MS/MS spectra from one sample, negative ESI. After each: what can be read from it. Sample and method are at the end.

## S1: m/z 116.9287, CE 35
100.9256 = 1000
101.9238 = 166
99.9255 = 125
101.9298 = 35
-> Reads as inorganic or metal-containing ion. (p = 0.80). Retention 692 s.

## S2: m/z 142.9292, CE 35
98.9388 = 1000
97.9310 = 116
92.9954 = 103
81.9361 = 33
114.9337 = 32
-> Reads as inorganic or metal-containing ion. This scan alone may not settle the call. (p = 0.78). Retention 692 s.

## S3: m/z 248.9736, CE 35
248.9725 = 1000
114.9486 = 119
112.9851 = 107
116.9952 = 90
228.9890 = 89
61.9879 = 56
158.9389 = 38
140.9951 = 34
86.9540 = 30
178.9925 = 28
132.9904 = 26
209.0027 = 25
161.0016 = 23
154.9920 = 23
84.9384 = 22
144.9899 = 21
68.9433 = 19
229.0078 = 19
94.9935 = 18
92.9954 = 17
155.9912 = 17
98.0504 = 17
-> Reads as iron adduct ion (FeC3H13O7S-). (p = 0.71). Retention 692 s.

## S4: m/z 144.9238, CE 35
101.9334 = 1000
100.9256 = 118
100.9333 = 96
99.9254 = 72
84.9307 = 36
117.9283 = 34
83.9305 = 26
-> Reads as inorganic or metal-containing ion. (p = 0.80). Retention 692 s.

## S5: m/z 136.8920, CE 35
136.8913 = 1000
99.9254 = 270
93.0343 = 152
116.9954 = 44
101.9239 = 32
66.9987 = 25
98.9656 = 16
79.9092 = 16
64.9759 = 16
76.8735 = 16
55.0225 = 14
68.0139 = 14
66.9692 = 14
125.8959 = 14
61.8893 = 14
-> Unassigned. Retention 693 s.

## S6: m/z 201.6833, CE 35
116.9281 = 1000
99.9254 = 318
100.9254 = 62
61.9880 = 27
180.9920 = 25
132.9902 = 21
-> Reads as inorganic or metal-containing ion. (p = 0.80) The spectrum may be mixed. Retention 693 s.

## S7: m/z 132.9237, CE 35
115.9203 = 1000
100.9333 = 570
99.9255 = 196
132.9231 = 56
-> Reads as inorganic or metal-containing ion. (p = 0.80). Retention 693 s.

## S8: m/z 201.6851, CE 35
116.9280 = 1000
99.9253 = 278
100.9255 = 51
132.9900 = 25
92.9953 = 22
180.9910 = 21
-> Reads as inorganic or metal-containing ion. (p = 0.80) The spectrum may be mixed. Retention 694 s.

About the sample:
Sample origin: Homo sapiens
Acquired on: Thermo Orbitrap Fusion Lumos Tribrid
Clinical group: leukemia
Material: pre-infusion CD19 CAR-T cells
Method: reversed-phase negative mode
Run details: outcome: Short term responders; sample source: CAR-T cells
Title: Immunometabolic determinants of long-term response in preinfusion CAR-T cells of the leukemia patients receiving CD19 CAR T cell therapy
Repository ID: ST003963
